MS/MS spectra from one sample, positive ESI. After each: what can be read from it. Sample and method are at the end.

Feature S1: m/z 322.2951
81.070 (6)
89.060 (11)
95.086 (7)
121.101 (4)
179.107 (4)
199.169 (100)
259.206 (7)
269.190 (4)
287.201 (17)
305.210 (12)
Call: Tentative composition C17H40NO4+. This spectrum alone may not be enough to confirm it. Some main peaks are unassigned, so the spectrum may be mixed. Elutes at 10.1 min.

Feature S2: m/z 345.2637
81.070 (31) = C6H9+
85.101 (57) = C6H13+
93.070 (27) = C7H9+
95.086 (54) = C7H11+
107.086 (20) = C8H11+
113.096 (64) = C7H13O+
121.101 (51) = C9H13+
139.112 (47) = C9H15O+
147.117 (29) = C11H15+
149.096 (26) = C10H13O+
155.107 (16) = C9H15O2+
165.127 (36) = C11H17O+
183.138 (23) = C11H19O2+
185.117 (28) = C10H17O3+
217.143 (22) = C11H21O4+
277.216 (100) = C18H29O2+ (loss of CH8O3)
295.227 (38) = C18H31O3+ (loss of CH6O2)
309.243 (64) = C19H33O3+ (loss of 2 H2O)
Call: A weak lead: FA 18:1;O3 methyl ester, C19H36O5, [M+H]+. Elutes at 10.1 min.

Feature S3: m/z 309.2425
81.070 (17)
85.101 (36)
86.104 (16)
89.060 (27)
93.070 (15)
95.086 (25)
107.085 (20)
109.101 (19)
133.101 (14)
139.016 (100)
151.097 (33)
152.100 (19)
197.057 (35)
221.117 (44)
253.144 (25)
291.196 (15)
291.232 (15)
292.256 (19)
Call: C19H33O3+; most likely C19H32O3 as [M+H]+. No structure assigned. Elutes at 10.2 min.

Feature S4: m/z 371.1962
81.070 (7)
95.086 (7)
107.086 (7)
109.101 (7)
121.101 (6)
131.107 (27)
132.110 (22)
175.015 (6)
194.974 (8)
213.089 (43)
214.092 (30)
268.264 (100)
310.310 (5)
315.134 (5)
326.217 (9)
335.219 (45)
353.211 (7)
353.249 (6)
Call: C18H33ClNaO4+; most likely C18H33ClO4 as [M+Na]+. No structure assigned. Elutes at 10.2 min.

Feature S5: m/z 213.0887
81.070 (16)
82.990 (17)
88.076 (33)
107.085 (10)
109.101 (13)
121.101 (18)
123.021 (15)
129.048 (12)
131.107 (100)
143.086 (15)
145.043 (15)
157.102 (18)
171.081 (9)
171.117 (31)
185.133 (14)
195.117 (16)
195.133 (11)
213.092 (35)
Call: Fragments with one fitting formula: 157.102 C12H13+, 143.086 C11H11+, 131.107 C7H15O2+, 121.101 C9H13+, 109.101 C8H13+, 107.085 C8H11+, 88.076 C4H10NO+, 81.070 C6H9+. Formula: undetermined. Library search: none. Elutes at 10.2 min.

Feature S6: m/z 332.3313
81.070 (6) = C6H9+
85.065 (3)
91.054 (38) = C7H7+
93.070 (2) = C7H9+
95.086 (6) = C7H11+
107.086 (3) = C8H11+
109.101 (4) = C8H13+
111.044 (2)
119.086 (3) = C9H11+
121.101 (3) = C9H13+
123.117 (2) = C9H15+
135.117 (4) = C10H15+
149.060 (3)
240.269 (25) = C16H34N+ (loss of C7H8)
261.222 (2)
297.188 (5)
315.198 (17)
332.331 (100) = precursor
Call: [M]+ of C23H42N; a weak lead is Benzyl-dimethyl-tetradecylammonium, CCCCCCCCCCCCCC[N+](C)(C)Cc1ccccc1 or something close to it. Class: Benzene and substituted derivatives. This scan alone may not settle the call. Elutes at 10.2 min.
Structure candidates for C23H42N [M]+, most likely first: Benzyl-dimethyl-tetradecylammonium, CCCCCCCCCCCCCC[N+](C)(C)Cc1ccccc1 52% | other 48%

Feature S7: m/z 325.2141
82.989 (12) = H4O3P+
123.021 (4) = C3H8O3P+
131.107 (100) = C7H15O2+
213.089 (82) = C7H18O5P+
325.217 (5) = precursor
Call: Tentative composition C15H34O5P+. Elutes at 10.2 min.

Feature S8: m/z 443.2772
103.075 (100) = C5H11O2+
131.107 (33) = C7H15O2+
201.052 (74) = C5H14O6P+
Call: Tentative composition C20H44O8P+. Elutes at 10.2 min.

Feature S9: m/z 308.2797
83.086 (4) = C6H11+
85.101 (51) = C6H13+
89.060 (77)
133.086 (30)
151.097 (100) = C6H15O4+
291.253 (36) = C16H35O4+ (loss of NH3)
Call: [M+NH4]+ of C16H34O4; a weak lead is 2-[2-(2-decoxyethoxy)ethoxy]ethanol, CCCCCCCCCCOCCOCCOCCO or something close to it. Class: Organooxygen compounds. Elutes at 10.2 min.
Structure candidates for C16H34O4 [M+NH4]+, most likely first: 2-[2-(2-decoxyethoxy)ethoxy]ethanol, CCCCCCCCCCOCCOCCOCCO 56% | 2-[2-[2-(8-methylnonoxy)ethoxy]ethoxy]ethanol, CC(C)CCCCCCCOCCOCCOCCO 11% | other 33%

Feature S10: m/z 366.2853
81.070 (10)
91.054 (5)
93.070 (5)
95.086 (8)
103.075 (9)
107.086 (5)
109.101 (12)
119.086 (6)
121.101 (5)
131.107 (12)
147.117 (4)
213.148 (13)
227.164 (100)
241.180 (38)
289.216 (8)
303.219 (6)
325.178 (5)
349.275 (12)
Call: Tentative composition C18H40NO6+. This ion alone may not settle the call. Some main peaks are unassigned, so the spectrum may be mixed. Elutes at 10.2 min.

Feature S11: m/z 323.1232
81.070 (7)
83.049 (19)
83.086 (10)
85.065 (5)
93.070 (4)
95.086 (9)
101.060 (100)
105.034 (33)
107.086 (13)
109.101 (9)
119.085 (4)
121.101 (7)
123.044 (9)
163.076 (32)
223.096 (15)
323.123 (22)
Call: Fragments with one fitting formula: 123.044 C7H7O2+, 121.101 C9H13+, 109.101 C8H13+, 107.086 C8H11+, 101.060 C5H9O2+, 95.086 C7H11+, 85.065 C5H9O+, 83.086 C6H11+, 83.049 C5H7O+, 81.070 C6H9+. Candidate ion formulas, none certain: C11H25NaO7P+ (score 0.18, explains 89%); C15H19N2O6+ (score 0.13, explains 94%). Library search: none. Elutes at 10.2 min.

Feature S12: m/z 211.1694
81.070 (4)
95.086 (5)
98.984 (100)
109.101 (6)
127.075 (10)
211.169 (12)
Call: C13H23O2+; most likely C13H22O2 as [M+H]+. No structure assigned. Some main peaks are unassigned, so the spectrum may be mixed. Elutes at 10.3 min.

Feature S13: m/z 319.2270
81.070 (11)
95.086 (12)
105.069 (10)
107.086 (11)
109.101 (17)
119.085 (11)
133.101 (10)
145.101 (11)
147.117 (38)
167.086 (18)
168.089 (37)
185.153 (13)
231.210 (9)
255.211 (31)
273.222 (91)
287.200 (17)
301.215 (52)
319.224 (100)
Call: Neutral losses: CH2O2 to 273.222, CH2O2 + H2O to 255.211. Fragments with one fitting formula: 147.117 C11H15+, 145.101 C11H13+, 133.101 C10H13+, 119.085 C9H11+, 109.101 C8H13+, 107.086 C8H11+, 95.086 C7H11+, 81.070 C6H9+. Formula: undetermined. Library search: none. Elutes at 10.3 min.

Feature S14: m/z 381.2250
81.070 (14) = C6H9+
93.070 (12) = C7H9+
95.085 (22) = C7H11+
107.085 (16) = C8H11+
109.101 (14) = C8H13+
123.080 (9) = C8H11O+
129.048 (25)
133.101 (12) = C10H13+
135.116 (11) = C10H15+
145.043 (35)
145.101 (13) = C11H13+
147.117 (13) = C11H15+
161.095 (11) = C11H13O+
261.114 (10)
323.122 (23)
363.193 (13)
363.232 (13)
381.227 (100) = precursor
Call: C19H34NaO6+; most likely C19H34O6 as [M+Na]+. No structure assigned. Class: Fatty Acyls. This ion alone may not settle the call. Elutes at 10.3 min.

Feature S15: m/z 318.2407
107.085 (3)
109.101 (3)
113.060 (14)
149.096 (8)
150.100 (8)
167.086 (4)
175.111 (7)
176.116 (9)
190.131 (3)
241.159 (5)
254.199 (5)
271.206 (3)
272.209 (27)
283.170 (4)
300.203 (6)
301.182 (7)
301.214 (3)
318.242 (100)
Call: Composition C18H33NNaO2+; not identified further. This ion alone may not settle the call. Elutes at 10.3 min.

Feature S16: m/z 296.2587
79.054 (6) = C6H7+
81.070 (12) = C6H9+
83.086 (12) = C6H11+
93.070 (8) = C7H9+
95.086 (9) = C7H11+
97.101 (49) = C7H13+
107.086 (25) = C8H11+
109.101 (9) = C8H13+
125.096 (80) = C8H13O+
127.112 (9) = C8H15O+
135.080 (22) = C9H11O+
135.117 (6) = C10H15+
153.091 (18) = C9H13O2+
157.123 (9) = C9H17O2+
185.117 (8)
203.128 (100)
261.222 (5) = C18H29O+ (loss of H2O + NH3)
279.232 (19) = C18H31O2+ (loss of NH3)
Call: Composition C18H34NO2+; not identified further. Elutes at 10.3 min.

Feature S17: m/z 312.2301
98.984 (100) = H4O4P+
155.047 (19) = C4H12O4P+
211.110 (16) = C8H20O4P+
267.172 (12) = C12H28O4P+ (loss of C2H7N)
Call: C14H35NO4P+; most likely C14H31O4P as [M+NH4]+. No structure assigned. Class: Organic phosphoric acids and derivatives. Elutes at 10.3 min.
Structure candidates for C14H31O4P [M+NH4]+, most likely first: dibutyl hexyl phosphate, CCCCCCOP(=O)(OCCCC)OCCCC 11% | butyl ethyl octyl phosphate, CCCCCCCCOP(=O)(OCC)OCCCC 4% | other 85%

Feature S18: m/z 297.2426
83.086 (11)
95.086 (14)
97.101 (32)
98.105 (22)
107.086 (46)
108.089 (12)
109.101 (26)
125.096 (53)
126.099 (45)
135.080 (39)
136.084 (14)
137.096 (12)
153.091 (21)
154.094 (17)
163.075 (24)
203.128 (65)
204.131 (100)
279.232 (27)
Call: Tentative composition C18H33O3+. Elutes at 10.3 min.

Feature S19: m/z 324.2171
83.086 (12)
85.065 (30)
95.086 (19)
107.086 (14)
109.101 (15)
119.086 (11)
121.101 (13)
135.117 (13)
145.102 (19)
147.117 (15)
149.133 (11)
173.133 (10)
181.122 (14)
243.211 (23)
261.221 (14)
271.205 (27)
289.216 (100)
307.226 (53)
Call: Tentative composition C18H30NO4+. This spectrum alone may not be enough to confirm it. Elutes at 10.3 min.

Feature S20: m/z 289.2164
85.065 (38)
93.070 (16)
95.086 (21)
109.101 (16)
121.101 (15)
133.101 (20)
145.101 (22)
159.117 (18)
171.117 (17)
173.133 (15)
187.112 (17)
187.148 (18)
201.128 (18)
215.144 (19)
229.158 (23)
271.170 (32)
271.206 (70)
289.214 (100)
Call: Neutral losses: H2O to 271.206. Fragments with one fitting formula: 173.133 C13H17+, 171.117 C13H15+, 159.117 C12H15+, 145.101 C11H13+, 133.101 C10H13+, 121.101 C9H13+, 109.101 C8H13+, 95.086 C7H11+, 93.070 C7H9+, 85.065 C5H9O+. Formula: undetermined. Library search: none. Elutes at 10.3 min.

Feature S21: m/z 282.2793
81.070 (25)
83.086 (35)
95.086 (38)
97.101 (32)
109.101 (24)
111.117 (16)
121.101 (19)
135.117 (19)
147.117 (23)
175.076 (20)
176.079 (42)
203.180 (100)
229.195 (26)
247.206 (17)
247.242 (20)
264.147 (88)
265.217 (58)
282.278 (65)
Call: Tentative composition C18H36NO+. Elutes at 10.3 min.

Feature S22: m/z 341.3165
81.070 (23) = C6H9+
83.086 (15) = C6H11+
93.070 (14) = C7H9+
95.086 (25) = C7H11+
107.086 (16) = C8H11+
109.101 (20) = C8H13+
121.101 (19) = C9H13+
123.117 (11) = C9H15+
135.117 (22) = C10H15+
149.133 (9) = C11H17+
153.128 (27) = C10H17O+
233.226 (10) = C17H29+
243.211 (12)
261.222 (25)
279.232 (100)
296.259 (94) = C18H34NO2+ (loss of C2H7N)
296.295 (21) = C19H38NO+ (loss of CH3NO)
323.201 (12)
Call: Tentative composition C20H41N2O2+. This spectrum alone may not be enough to confirm it. Elutes at 10.4 min.

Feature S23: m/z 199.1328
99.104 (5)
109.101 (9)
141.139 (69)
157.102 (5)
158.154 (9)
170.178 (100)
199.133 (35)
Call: Composition C11H19O3+; not identified further. This scan alone may not settle the call. Some main peaks are unassigned, so the spectrum may be mixed. Elutes at 10.4 min.

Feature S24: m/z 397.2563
81.070 (11) = C6H9+
83.086 (8) = C6H11+
93.070 (8) = C7H9+
95.086 (10) = C7H11+
107.086 (8) = C8H11+
109.101 (10) = C8H13+
119.086 (11) = C9H11+
121.101 (9) = C9H13+
125.096 (7) = C8H13O+
133.101 (9) = C10H13+
307.262 (6)
352.283 (8)
353.269 (15)
365.230 (60) = C19H34NaO5+ (loss of CH4O)
379.226 (10)
379.270 (7)
379.310 (17)
397.255 (100) = precursor
Call: C20H38NaO6+; most likely C20H38O6 as [M+Na]+. No structure assigned. This scan alone may not settle the call. Elutes at 10.4 min.

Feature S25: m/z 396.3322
85.101 (16) = C6H13+
89.060 (100) = C4H9O2+
133.086 (67) = C6H13O3+
151.097 (6) = C6H15O4+
177.112 (9) = C8H17O4+
195.122 (4) = C8H19O5+
239.149 (56) = C10H23O6+
379.306 (19) = C20H43O6+ (loss of NH3)
Call: [M+NH4]+ of C20H42O6; a weak lead is 2-[2-[2-[2-(2-decoxyethoxy)ethoxy]ethoxy]ethoxy]ethanol, CCCCCCCCCCOCCOCCOCCOCCOCCO or something close to it. Class: Organooxygen compounds. Elutes at 10.4 min.
Structure candidates for C20H42O6 [M+NH4]+, most likely first: 2-[2-[2-[2-(2-decoxyethoxy)ethoxy]ethoxy]ethoxy]ethanol, CCCCCCCCCCOCCOCCOCCOCCOCCO 51% | CCCCC(C)CCCCOCCOCCOCCOCCOCCO 6% | CCCCCCC(C)CCOCCOCCOCCOCCOCCO 5% | CC(C)CCCCCCCOCCOCCOCCOCCOCCO 4% | CCCCCC(C)CCCOCCOCCOCCOCCOCCO 4% | other 30%

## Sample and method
Source given for the study: environmental samples
Mass spectrometer: Q Exactive
Run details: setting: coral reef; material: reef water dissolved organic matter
Project: Moorea2021 Diel PearlJam Recharge
Tags: Coral reefs, DOM
MassIVE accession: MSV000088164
